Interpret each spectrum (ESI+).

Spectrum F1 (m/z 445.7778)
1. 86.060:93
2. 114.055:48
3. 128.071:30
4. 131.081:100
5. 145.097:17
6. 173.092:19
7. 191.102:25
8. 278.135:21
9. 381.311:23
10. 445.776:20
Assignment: Fragments with one fitting formula: 145.097 C6H13N2O2+, 131.081 C5H11N2O2+, 128.071 C6H10NO2+, 114.055 C5H8NO2+, 86.060 C4H8NO+. Elutes at 732 s.

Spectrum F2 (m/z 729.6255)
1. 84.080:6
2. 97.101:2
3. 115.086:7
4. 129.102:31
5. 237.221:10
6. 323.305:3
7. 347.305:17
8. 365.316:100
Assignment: The ion at 365.316 would be the monomer if this is a proton-bound dimer. Fragments with one fitting formula: 115.086 C5H11N2O+, 84.080 C5H10N+. Elutes at 942 s.

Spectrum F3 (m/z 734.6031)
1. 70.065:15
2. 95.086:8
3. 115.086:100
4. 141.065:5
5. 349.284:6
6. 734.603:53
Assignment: Fragments with one fitting formula: 115.086 C5H11N2O+, 95.086 C7H11+, 70.065 C4H8N+. Elutes at 1356 s.

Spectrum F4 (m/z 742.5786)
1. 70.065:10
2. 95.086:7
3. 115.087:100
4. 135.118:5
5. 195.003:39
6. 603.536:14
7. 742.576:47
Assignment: Fragments with one fitting formula: 115.087 C5H11N2O+, 95.086 C7H11+, 70.065 C4H8N+. Elutes at 1159 s.

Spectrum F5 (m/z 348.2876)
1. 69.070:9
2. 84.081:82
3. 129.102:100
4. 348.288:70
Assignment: The ion is C20H39NNaO2+. This ion alone may not settle the call. Elutes at 897 s.

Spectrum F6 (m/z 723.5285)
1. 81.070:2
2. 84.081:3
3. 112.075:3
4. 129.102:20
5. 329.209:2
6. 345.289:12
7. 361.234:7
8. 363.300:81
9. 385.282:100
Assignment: Formula candidates: C39H71N4O8+ (100% of fragment height); C37H76N2O9P+ (100% of fragment height). Elutes at 868 s.

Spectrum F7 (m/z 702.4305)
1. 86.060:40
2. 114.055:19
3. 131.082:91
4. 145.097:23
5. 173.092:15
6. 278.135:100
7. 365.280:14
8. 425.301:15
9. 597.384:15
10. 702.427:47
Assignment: Ion C33H60N5O11+, likely [M+H]+ of C33H59N5O11; structure open. Elutes at 671 s.
Peaks: 702.427 C33H60N5O11+ precursor | 597.384 C30H53N4O8+ (loss of C3H7NO3) | 425.301 C23H41N2O5+ | 365.280 C21H37N2O3+ | 278.135 C10H20N3O6+ | 173.092 C7H13N2O3+ | 145.097 C6H13N2O2+ | 131.082 C5H11N2O2+ | 114.055 C5H8NO2+ | 86.060 C4H8NO+

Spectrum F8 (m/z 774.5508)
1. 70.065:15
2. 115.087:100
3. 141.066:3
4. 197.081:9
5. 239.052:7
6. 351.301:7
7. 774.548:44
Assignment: Fragments with one fitting formula: 115.087 C5H11N2O+, 70.065 C4H8N+. Elutes at 1260 s.

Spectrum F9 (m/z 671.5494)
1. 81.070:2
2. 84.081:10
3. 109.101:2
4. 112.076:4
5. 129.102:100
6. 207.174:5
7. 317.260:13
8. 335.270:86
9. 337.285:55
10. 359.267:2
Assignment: Fragments with one fitting formula: 129.102 C6H13N2O+, 84.081 C5H10N+. Formula candidates: C38H76N2O5P+ (100% of fragment height). Elutes at 790 s.

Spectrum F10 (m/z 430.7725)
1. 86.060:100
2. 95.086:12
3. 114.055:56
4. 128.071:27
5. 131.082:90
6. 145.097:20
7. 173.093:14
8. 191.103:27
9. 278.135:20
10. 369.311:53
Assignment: Fragments with one fitting formula: 145.097 C6H13N2O2+, 131.082 C5H11N2O2+, 128.071 C6H10NO2+, 114.055 C5H8NO2+, 95.086 C7H11+, 86.060 C4H8NO+. Elutes at 739 s.

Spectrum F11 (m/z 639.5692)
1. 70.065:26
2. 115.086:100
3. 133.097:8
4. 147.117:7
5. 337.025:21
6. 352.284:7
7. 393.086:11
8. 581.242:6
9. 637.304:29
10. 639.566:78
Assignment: [M+H]+ of C38H74N2O5; a weak lead is 5-amino-2-(9-dodecanoyloxyhenicosanoylamino)pentanoic acid, CCCCCCCCCCCCC(CCCCCCCC(=O)NC(CCCN)C(=O)O)OC(=O)CCCCCCCCCCC or something close to it. Class: Carboxylic acids and derivatives. Elutes at 1006 s.
Peaks: 639.566 C38H75N2O5+ precursor | 352.284 C21H38NO3+ | 147.117 C11H15+ | 133.097 C5H13N2O2+ | 115.086 C5H11N2O+ | 70.065 C4H8N+
Ranked candidates for C38H74N2O5 [M+H]+: CCCCCCCCCCCCCCCC(=O)OC(CCCCCCCCCCCCCC)CC(=O)NC(CCCN)C(=O)O 4% | 5-amino-2-(9-undecanoyloxydocosanoylamino)pentanoic acid, CCCCCCCCCCCCCC(CCCCCCCC(=O)NC(CCCN)C(=O)O)OC(=O)CCCCCCCCCC 4% | 5-amino-2-(9-dodecanoyloxyhenicosanoylamino)pentanoic acid, CCCCCCCCCCCCC(CCCCCCCC(=O)NC(CCCN)C(=O)O)OC(=O)CCCCCCCCCCC 3% | other 89%

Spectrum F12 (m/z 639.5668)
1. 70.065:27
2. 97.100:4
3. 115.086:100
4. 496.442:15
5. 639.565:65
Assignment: Ion C38H75N2O5+, likely [M+H]+ of C38H74N2O5; structure open. Class: Carboxylic acids and derivatives. Elutes at 1251 s.
Peaks: 639.565 C38H75N2O5+ precursor | 115.086 C5H11N2O+ | 70.065 C4H8N+
Ranked candidates for C38H74N2O5 [M+H]+: CCCCCCCCCCCCCCCCC(=O)OC(CCCCCCCCCCCCC)CC(=O)NC(CCCN)C(=O)O (in silico) 8% | CCCCCCCCCCCCCCCCC(=O)OC(CCCCCCCC)CCCCCCC(=O)NC(CCCN)C(=O)O 3% | CC(C)CCCCCCCCCCCCCC(=O)OC(CCCCCCCCCCC(C)C)CC(=O)NC(CCCN)C(=O)O (in silico) 3% | other 86%

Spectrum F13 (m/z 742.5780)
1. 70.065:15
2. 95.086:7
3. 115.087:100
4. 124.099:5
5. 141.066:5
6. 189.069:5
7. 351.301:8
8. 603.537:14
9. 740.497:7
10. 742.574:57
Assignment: Fragments with one fitting formula: 115.087 C5H11N2O+, 95.086 C7H11+, 70.065 C4H8N+. Commonly read as 70.065 (proline immonium), though other structures fit. Formula candidates: C41H80N3O6S+ (93% of fragment height). Elutes at 1040 s.

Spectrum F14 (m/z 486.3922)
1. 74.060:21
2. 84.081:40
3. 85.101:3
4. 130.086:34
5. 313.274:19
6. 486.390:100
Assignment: Ion C26H52N3O5+, likely [M+H]+ of C26H51N3O5; structure open. Elutes at 740 s.
Peaks: 486.390 C26H52N3O5+ precursor | 313.274 C19H37O3+ (loss of C7H15N3O2) | 130.086 C6H12NO2+ | 85.101 C6H13+ | 84.081 C5H10N+ | 74.060 C3H8NO+
Ranked candidates for C26H51N3O5 [M+H]+: CCCCCCCCCCCCCCCC(=O)NC(C(=O)NC(CCCCN)C(=O)O)C(C)O (in silico) 10% | CCCCCCCCCCCCCCCC(=O)NC(CCCCN)C(=O)NC(C(=O)O)C(C)O 9% | CC(C)CCCCCCCCCCCCC(=O)NC(C(=O)NC(CCCCN)C(=O)O)C(C)O (in silico) 4% | CCCCCCCCCCCCCCCC(=O)NC(CCCCN)C(=O)OC(=O)C(N)C(C)O 3% | other 74%

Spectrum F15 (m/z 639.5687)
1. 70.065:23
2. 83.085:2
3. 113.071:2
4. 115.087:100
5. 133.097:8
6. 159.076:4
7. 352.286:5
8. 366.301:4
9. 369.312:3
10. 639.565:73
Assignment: Ion C38H75N2O5+, likely [M+H]+ of C38H74N2O5; structure open. Class: Carboxylic acids and derivatives. Elutes at 1059 s.
Peaks: 639.565 C38H75N2O5+ precursor | 352.286 C21H38NO3+ | 133.097 C5H13N2O2+ | 115.087 C5H11N2O+ | 70.065 C4H8N+
Ranked candidates for C38H74N2O5 [M+H]+: CCCCCCCCCCCCCCCCC(=O)OC(CCCCCCCCCCCCC)CC(=O)NC(CCCN)C(=O)O (in silico) 8% | CCCCCCCCCCCCCCCCC(=O)OC(CCCCCCCC)CCCCCCC(=O)NC(CCCN)C(=O)O 3% | CC(C)CCCCCCCCCCCCCC(=O)OC(CCCCCCCCCCC(C)C)CC(=O)NC(CCCN)C(=O)O (in silico) 3% | other 86%

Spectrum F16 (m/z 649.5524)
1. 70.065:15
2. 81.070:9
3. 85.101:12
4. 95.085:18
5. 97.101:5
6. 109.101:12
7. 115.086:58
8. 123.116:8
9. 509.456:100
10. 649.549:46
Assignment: [M+H]+ of C39H72N2O5; a weak lead is CCCCCCCC=CCC=CCCCCCCCCCCCC(=O)OC(CCC)CCCCCC(=O)NC(CCCN)C(=O)O or something close to it. Elutes at 1401 s.
Peaks: 649.549 C39H73N2O5+ precursor | 509.456 C32H61O4+ (loss of C7H12N2O) | 123.116 C9H15+ | 115.086 C5H11N2O+ | 109.101 C8H13+ | 97.101 C7H13+ | 95.085 C7H11+ | 85.101 C6H13+ | 81.070 C6H9+ | 70.065 C4H8N+

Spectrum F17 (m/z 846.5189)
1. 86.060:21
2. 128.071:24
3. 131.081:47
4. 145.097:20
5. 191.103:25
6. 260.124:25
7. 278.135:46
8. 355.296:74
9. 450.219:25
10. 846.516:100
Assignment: Ion C39H72N7O13+, likely [M+H]+ of C39H71N7O13; structure open. Class: Carboxylic acids and derivatives. Elutes at 698 s.
Peaks: 846.516 C39H72N7O13+ precursor | 355.296 C20H39N2O3+ | 191.103 C7H15N2O4+ | 145.097 C6H13N2O2+ | 131.081 C5H11N2O2+ | 128.071 C6H10NO2+ | 86.060 C4H8NO+
Ranked candidates for C39H71N7O13 [M+H]+: CCCCCCCCCCCCCCC(=O)NC(CCCN(O)C(C)=O)C(=O)NC(CCCN(O)C(C)=O)C(=O)NC(CO)C(=O)NC(CCCN(O)C(C)=O)C(=O)O (in silico) 11% | CC(=O)N(O)CCCC(NC(=O)C(CO)NC(=O)C(CCCN(O)C(C)=O)NC(=O)C(CCCN(O)C(C)=O)NC(=O)CCCCCCCCCCCC(C)C)C(=O)O (in silico) 6% | CCC(C)CCCCCCCCCCC(=O)NC(CCCN(O)C(C)=O)C(=O)NC(CCCN(O)C(C)=O)C(=O)NC(CO)C(=O)NC(CCCN(O)C(C)=O)C(=O)O (in silico) 3% | other 80%

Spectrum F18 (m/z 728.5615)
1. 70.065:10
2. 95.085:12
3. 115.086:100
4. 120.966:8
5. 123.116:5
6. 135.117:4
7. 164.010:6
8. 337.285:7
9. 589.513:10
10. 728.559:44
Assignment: Fragments with one fitting formula: 115.086 C5H11N2O+, 95.085 C7H11+, 70.065 C4H8N+. Elutes at 1074 s.

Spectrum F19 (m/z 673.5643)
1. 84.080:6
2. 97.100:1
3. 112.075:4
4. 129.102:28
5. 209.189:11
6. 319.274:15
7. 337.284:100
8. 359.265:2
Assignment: Ion formula probably C40H73N4O4+. Class: Carboxylic acids and derivatives. Elutes at 845 s.
Peaks: 337.284 C20H37N2O2+ | 319.274 C20H35N2O+ | 209.189 C14H25O+ | 129.102 C6H13N2O+ | 112.075 C6H10NO+ | 84.080 C5H10N+

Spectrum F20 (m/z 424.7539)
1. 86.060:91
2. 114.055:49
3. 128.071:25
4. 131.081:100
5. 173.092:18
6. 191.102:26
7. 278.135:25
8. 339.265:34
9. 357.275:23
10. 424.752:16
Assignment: Fragments with one fitting formula: 173.092 C7H13N2O3+, 131.081 C5H11N2O2+, 128.071 C6H10NO2+, 114.055 C5H8NO2+, 86.060 C4H8NO+. Elutes at 627 s.

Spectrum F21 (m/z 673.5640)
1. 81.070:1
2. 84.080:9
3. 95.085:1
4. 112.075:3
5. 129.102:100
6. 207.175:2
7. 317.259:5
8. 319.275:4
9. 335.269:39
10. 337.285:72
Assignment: Ion formula probably C40H73N4O4+. Class: Carboxylic acids and derivatives. Elutes at 791 s.
Peaks: 337.285 C20H37N2O2+ | 335.269 C20H35N2O2+ | 317.259 C20H33N2O+ | 129.102 C6H13N2O+ | 84.080 C5H10N+

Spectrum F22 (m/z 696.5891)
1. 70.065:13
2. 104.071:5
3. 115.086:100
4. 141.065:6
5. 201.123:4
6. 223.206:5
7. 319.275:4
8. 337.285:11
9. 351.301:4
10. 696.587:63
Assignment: Ion formula probably C40H78N3O6+. Elutes at 1409 s.
Peaks: 696.587 C40H78N3O6+ precursor | 351.301 C21H39N2O2+ | 337.285 C20H37N2O2+ | 319.275 C20H35N2O+ | 223.206 C15H27O+ | 201.123 C9H17N2O3+ | 141.065 C6H9N2O2+ | 115.086 C5H11N2O+ | 104.071 C4H10NO2+ | 70.065 C4H8N+

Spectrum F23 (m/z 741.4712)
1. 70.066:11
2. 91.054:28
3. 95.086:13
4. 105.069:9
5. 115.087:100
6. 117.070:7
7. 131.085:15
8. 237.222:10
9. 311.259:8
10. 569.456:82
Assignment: Fragments with one fitting formula: 131.085 C10H11+, 117.070 C9H9+, 115.087 C5H11N2O+, 105.069 C8H9+, 95.086 C7H11+, 91.054 C7H7+, 70.066 C4H8N+. Commonly read as 91.054 (benzyl or tropylium), though other structures fit. Formula candidates: C42H65N2O9+ (94% of fragment height). Elutes at 1116 s.

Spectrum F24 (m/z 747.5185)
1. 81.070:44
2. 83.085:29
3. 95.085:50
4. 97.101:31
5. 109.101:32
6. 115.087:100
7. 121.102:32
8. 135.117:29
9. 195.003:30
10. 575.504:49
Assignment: Fragments with one fitting formula: 135.117 C10H15+, 121.102 C9H13+, 115.087 C5H11N2O+, 109.101 C8H13+, 97.101 C7H13+, 95.085 C7H11+, 83.085 C6H11+, 81.070 C6H9+. Formula candidates: C42H71N2O9+ (100% of fragment height). Elutes at 1223 s.

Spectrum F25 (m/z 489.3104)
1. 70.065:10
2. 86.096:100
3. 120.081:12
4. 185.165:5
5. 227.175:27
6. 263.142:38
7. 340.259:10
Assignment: Fragments with one fitting formula: 120.081 C8H10N+, 86.096 C5H12N+, 70.065 C4H8N+. Commonly read as 86.096 (leucine or isoleucine immonium), though other structures fit. Formula candidates: C24H46N2O6P+ (100% of fragment height). Elutes at 398 s.

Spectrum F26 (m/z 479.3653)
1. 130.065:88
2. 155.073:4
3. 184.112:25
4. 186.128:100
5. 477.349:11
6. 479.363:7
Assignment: Formula candidates: C31H47N2O2+ (100% of fragment height). Top candidate: [M+H]+ of C31H46N2O2. Under C31H47N2O2+: fragments: 186.128 C13H16N+, 184.112 C13H14N+, 130.065 C9H8N+. Elutes at 1023 s.

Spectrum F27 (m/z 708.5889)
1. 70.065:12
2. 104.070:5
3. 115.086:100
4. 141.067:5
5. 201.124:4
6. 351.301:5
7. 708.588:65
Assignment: Fragments with one fitting formula: 115.086 C5H11N2O+, 70.065 C4H8N+. Elutes at 1360 s.

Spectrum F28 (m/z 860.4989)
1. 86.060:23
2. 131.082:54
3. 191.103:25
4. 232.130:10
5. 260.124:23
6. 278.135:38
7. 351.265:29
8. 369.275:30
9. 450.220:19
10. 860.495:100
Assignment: Ion formula probably C39H70N7O14+. Elutes at 630 s.
Peaks: 860.495 C39H70N7O14+ precursor | 351.265 C20H35N2O3+ | 131.082 C5H11N2O2+ | 86.060 C4H8NO+

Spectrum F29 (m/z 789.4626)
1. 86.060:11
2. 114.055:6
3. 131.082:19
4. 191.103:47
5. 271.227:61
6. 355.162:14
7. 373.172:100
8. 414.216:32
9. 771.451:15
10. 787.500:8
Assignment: Losses from the precursor: H2O to 771.451. Fragments with one fitting formula: 114.055 C5H8NO2+, 86.060 C4H8NO+. Elutes at 630 s.

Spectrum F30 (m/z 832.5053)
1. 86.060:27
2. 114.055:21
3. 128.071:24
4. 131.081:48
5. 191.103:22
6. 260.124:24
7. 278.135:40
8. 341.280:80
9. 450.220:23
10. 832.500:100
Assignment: [M+H]+ of C38H69N7O13; probably CCCCCCCCCCCCCC(=O)NC(CCCN(O)C(C)=O)C(=O)NC(CCCN(O)C(C)=O)C(=O)NC(CO)C(=O)NC(CCCN(O)C(C)=O)C(=O)O or a near isomer. Class: Carboxylic acids and derivatives. Elutes at 671 s.
Peaks: 832.500 C38H70N7O13+ precursor | 341.280 C19H37N2O3+ | 191.103 C7H15N2O4+ | 131.081 C5H11N2O2+ | 128.071 C6H10NO2+ | 114.055 C5H8NO2+ | 86.060 C4H8NO+
Ranked candidates for C38H69N7O13 [M+H]+: CCCCCCCCCCCCCC(=O)NC(CCCN(O)C(C)=O)C(=O)NC(CCCN(O)C(C)=O)C(=O)NC(CO)C(=O)NC(CCCN(O)C(C)=O)C(=O)O 77% | other 23%

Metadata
Sample origin: Vibrio
Acquired on: impact II
Extract: Lyophilized
Strain: Cn26-H1
Medium: agar
Data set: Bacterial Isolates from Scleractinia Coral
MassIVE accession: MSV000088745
